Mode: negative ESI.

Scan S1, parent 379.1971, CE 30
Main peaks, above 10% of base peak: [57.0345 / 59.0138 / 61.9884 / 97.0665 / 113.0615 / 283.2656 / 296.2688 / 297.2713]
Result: Best ion formula, uncertain: C17H31O9-. This ion alone may not settle the call. Much of the strong signal is not assigned to this ion. tR 5.8 min.

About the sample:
Acquired on: Thermo Orbitrap ID-X Tribrid
Method: negative mode lipidomics, C18
Run type: pooled QC
Run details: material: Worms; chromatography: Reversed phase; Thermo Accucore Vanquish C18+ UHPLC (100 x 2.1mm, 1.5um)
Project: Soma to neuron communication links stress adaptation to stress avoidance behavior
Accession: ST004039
